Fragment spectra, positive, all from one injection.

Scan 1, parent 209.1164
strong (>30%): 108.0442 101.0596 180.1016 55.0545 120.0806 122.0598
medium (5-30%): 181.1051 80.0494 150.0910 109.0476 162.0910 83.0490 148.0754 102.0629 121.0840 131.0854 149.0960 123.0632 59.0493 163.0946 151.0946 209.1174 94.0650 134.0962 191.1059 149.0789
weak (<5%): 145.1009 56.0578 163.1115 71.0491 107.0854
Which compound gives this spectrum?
Low-mass fragments fit 150.0910 C9H12NO+, 149.0960 C10H13O+, 134.0962 C9H12N+, 131.0854 C10H11+, 101.0596 C5H9O2+, 83.0490 C5H7O+, 59.0493 C3H7O+, 55.0545 C4H7+. Eluted at 2.7 min.

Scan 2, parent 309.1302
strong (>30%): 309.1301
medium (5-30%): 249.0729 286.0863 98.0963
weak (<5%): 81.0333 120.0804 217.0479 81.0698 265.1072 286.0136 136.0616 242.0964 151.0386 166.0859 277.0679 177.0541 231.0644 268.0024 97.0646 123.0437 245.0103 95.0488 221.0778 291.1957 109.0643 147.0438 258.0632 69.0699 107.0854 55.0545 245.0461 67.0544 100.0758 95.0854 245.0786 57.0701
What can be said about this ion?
Low-mass fragments fit 136.0616 C5H6N5+, 123.0437 C7H7O2+, 120.0804 C8H10N+, 109.0643 C7H9O+, 107.0854 C8H11+, 100.0758 C5H10NO+, 98.0963 C6H12N+, 97.0646 C6H9O+, 95.0854 C7H11+, 95.0488 C6H7O+, 81.0698 C6H9+, 81.0333 C5H5O+, 69.0699 C5H9+, 67.0544 C5H7+, 57.0701 C4H9+, 55.0545 C4H7+. Commonly read as 136.0616 (protonated adenine), 120.0804 (phenylalanine immonium), though other structures fit. Eluted at 2.8 min.

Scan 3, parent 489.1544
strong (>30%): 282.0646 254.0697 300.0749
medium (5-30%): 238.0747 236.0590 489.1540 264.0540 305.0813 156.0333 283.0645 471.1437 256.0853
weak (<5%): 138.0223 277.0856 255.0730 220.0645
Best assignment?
Unknown. Eluted at 2.8 min.

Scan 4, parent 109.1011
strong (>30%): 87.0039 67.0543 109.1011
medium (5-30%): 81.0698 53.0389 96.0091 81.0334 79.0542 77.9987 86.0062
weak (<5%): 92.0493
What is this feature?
Composition C8H13+; not identified further. Eluted at 2.8 min.

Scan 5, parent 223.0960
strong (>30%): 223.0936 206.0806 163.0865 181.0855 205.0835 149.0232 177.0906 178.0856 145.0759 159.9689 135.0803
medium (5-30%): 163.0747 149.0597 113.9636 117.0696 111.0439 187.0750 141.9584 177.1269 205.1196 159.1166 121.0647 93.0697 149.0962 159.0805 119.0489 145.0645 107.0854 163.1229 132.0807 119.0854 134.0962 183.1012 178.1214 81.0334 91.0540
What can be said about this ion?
Losses from the precursor: 2 H2O to 187.0750, C2H2O to 181.0855, CH2O2 to 177.0906, C2H4O2 to 163.0747. Low-mass fragments fit 149.0962 C10H13O+, 145.0759 C9H9N2+, 135.0803 C9H11O+, 132.0807 C9H10N+, 121.0647 C8H9O+, 119.0854 C9H11+, 117.0696 C9H9+, 111.0439 C6H7O2+, 107.0854 C8H11+, 93.0697 C7H9+, 91.0540 C7H7+, 81.0334 C5H5O+. Commonly read as 91.0540 (benzyl or tropylium), though other structures fit. Eluted at 2.8 min.

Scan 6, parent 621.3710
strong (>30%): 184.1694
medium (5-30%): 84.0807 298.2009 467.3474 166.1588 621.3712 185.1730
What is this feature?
Low-mass fragments fit 166.1588 C11H20N+, 84.0807 C5H10N+. Commonly read as 84.0807 (lysine or pipecolate immonium), though other structures fit. Eluted at 2.8 min.

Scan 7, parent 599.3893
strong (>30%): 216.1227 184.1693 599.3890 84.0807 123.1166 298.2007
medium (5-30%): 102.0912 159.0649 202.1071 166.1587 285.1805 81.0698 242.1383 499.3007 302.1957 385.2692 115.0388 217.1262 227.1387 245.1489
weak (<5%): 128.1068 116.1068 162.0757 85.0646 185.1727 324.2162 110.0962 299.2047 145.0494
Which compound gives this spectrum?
Ion formula probably C31H55N2O9+. Eluted at 2.8 min.
Peaks:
81.0698 C6H9+
84.0807 C5H10N+
102.0912 C5H12NO+
115.0388 C5H7O3+
116.1068 C6H14NO+
123.1166 C9H15+
128.1068 C7H14NO+
159.0649 C7H11O4+
162.0757 C6H12NO4+
166.1587 C11H20N+
184.1693 C11H22NO+
202.1071 C9H16NO4+
216.1227 C10H18NO4+
227.1387 C11H19N2O3+
242.1383 C12H20NO4+
245.1489 C11H21N2O4+
285.1805 C14H25N2O4+
298.2007 C16H28NO4+
302.1957 C15H28NO5+
385.2692 C20H37N2O5+
499.3007 C25H43N2O8+
599.3890 C31H55N2O9+ precursor

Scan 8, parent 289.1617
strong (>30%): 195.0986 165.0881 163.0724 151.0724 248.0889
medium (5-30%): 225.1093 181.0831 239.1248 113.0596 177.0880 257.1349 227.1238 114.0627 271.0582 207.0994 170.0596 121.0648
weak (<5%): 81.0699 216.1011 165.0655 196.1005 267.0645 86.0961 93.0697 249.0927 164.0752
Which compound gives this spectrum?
Ion formula probably C10H21N6O4+. Eluted at 2.8 min.

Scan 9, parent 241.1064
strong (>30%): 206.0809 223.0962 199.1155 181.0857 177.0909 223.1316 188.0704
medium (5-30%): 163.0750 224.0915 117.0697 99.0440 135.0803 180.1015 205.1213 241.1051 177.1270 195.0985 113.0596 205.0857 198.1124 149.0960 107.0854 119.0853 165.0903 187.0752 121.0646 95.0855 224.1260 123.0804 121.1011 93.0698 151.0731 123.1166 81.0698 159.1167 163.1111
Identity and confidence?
Ion formula probably C12H17O5+. Eluted at 2.8 min.
Peaks:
81.0698 C6H9+
93.0698 C7H9+
95.0855 C7H11+
99.0440 C5H7O2+
107.0854 C8H11+
113.0596 C6H9O2+
117.0697 C9H9+
119.0853 C9H11+
121.0646 C8H9O+
123.0804 C8H11O+
123.1166 C9H15+
135.0803 C9H11O+
149.0960 C10H13O+ loss of C2H4O4
163.0750 C10H11O2+ loss of C2H6O3
163.1111 C11H15O+ loss of CH2O4
165.0903 C10H13O2+ loss of C2H4O3
177.0909 C11H13O2+ loss of CH2O2 + H2O
181.0857 C10H13O3+ loss of C2H4O2
187.0752 C12H11O2+ loss of 3 H2O
205.0857 C12H13O3+ loss of 2 H2O
223.0962 C12H15O4+ loss of H2O
241.1051 C12H17O5+ precursor
Ranked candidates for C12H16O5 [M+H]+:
2-carboxyethyl-5-furanpentanoic acid, O=C(O)CCCCc1ccc(CCC(=O)O)o1: 8%
3,4-dimethyl-5-carboxyethyl-2-furanpropanoic acid, Cc1c(CCC(=O)O)oc(CCC(=O)O)c1C: 4%
3-methyl-5-carboxypropyl-2-furanpropanoic acid, Cc1cc(CCCC(=O)O)oc1CCC(=O)O: 3%
other: 85%

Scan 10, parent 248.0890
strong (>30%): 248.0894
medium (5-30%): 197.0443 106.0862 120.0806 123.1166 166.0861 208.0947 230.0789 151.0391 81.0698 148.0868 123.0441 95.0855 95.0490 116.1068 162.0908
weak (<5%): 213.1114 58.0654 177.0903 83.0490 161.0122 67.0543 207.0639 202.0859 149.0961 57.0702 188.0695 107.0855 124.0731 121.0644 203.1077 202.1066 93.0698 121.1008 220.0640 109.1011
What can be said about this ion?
Likely formula C11H15NO4 ([M+Na]+, ion C11H15NNaO4+). Eluted at 2.9 min.
Peaks:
57.0702 C4H9+
58.0654 C3H8N+
67.0543 C5H7+
81.0698 C6H9+
83.0490 C5H7O+
93.0698 C7H9+
95.0490 C6H7O+
95.0855 C7H11+
106.0862 C4H12NO2+
107.0855 C8H11+
109.1011 C8H13+
120.0806 C8H10N+
121.0644 C8H9O+
123.0441 C7H7O2+
123.1166 C9H15+
124.0731 C5H11NNaO+
149.0961 C10H13O+ loss of CH2NNaO3
151.0391 C8H7O3+ loss of C3H8NNaO
162.0908 C10H12NO+ loss of CH3NaO3
166.0861 C9H12NO2+ loss of C2H3NaO2
177.0903 C11H13O2+ loss of H2NNaO2
188.0695 C11H10NO2+ loss of H5NaO2
207.0639 C11H11O4+ loss of H4NNa
230.0789 C11H13NNaO3+ loss of H2O
248.0894 C11H15NNaO4+ precursor

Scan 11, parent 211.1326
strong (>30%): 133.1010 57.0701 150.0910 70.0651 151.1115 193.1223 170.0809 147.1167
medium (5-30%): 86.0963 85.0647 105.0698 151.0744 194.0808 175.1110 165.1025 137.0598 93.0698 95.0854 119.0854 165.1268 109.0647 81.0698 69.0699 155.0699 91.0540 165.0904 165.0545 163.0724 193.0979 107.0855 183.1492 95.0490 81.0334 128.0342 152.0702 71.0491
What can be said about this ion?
Losses from the precursor: H2O to 193.1223, 2 H2O to 175.1110, C2H4O2 to 151.1115, CH2O2 + H2O to 147.1167. Low-mass fragments fit 165.1268 C11H17O+, 165.1025 C9H13N2O+, 155.0699 C8H11O3+, 152.0702 C8H10NO2+, 151.1115 C10H15O+, 150.0910 C9H12NO+, 147.1167 C11H15+, 137.0598 C8H9O2+, 133.1010 C10H13+, 119.0854 C9H11+, 109.0647 C7H9O+, 107.0855 C8H11+, 105.0698 C8H9+, 95.0854 C7H11+, 95.0490 C6H7O+, 93.0698 C7H9+, 91.0540 C7H7+, 86.0963 C5H12N+, 85.0647 C5H9O+, 81.0698 C6H9+, 81.0334 C5H5O+, 71.0491 C4H7O+, 69.0699 C5H9+, 57.0701 C4H9+. Commonly read as 86.0963 (leucine or isoleucine immonium), though other structures fit. Eluted at 2.9 min.

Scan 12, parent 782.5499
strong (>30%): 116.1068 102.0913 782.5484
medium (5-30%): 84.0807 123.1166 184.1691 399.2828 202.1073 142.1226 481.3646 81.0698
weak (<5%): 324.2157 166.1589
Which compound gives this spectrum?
Low-mass fragments fit 142.1226 C8H16NO+, 123.1166 C9H15+, 116.1068 C6H14NO+, 102.0913 C5H12NO+, 84.0807 C5H10N+, 81.0698 C6H9+. Commonly read as 84.0807 (lysine or pipecolate immonium), though other structures fit. Eluted at 2.9 min.

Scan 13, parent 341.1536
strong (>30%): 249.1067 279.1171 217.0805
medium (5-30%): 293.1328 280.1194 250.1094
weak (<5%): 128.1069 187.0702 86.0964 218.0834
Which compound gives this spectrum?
Likely formula C11H22N6O5 ([M+Na]+, ion C11H22N6NaO5+). Eluted at 2.9 min.
Peaks:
128.1069 C7H14NO+
217.0805 C6H11N5O4+•
249.1067 C8H14N6NaO2+ loss of C3H8O3
279.1171 C9H16N6NaO3+ loss of C2H6O2
293.1328 C10H18N6NaO3+ loss of CH4O2
Ranked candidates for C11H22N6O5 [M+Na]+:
COCNc1nc(N(CO)COC)nc(N(CO)COC)n1: 20%
COCN(CO)c1nc(NCO)nc(N(COC)COC)n1: 17%
other: 63%

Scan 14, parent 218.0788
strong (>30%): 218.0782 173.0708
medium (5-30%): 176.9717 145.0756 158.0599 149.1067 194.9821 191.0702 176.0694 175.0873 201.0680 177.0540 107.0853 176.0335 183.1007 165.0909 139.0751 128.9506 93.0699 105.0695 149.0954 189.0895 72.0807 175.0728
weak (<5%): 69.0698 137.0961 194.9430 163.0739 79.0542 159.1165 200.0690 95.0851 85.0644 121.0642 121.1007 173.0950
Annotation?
Ion formula probably C10H13NNaO3+. Another ion of the same compound would help confirm this. Eluted at 2.9 min.

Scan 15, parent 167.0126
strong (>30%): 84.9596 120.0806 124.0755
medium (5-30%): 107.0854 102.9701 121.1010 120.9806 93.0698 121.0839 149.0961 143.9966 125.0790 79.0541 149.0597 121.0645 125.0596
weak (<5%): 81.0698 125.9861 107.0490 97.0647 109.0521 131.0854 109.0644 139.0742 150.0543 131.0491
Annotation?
Reads as calcium adduct ion (CaC5H7N2O2+). A better scan would help confirm this. Eluted at 2.9 min.

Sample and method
Organism: Alternaria
Mass spectrometer: Q Exactive
Study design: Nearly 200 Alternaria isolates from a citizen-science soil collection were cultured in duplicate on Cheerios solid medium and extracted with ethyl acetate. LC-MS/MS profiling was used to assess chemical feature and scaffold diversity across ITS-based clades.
Material: fungal culture extract
Time: 3 weeks
Method: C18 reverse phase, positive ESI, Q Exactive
Extract: ethyl acetate
Data set: Chemical and Genetic Fungal Diversity
Tags: LCMS, ALTERNARIA
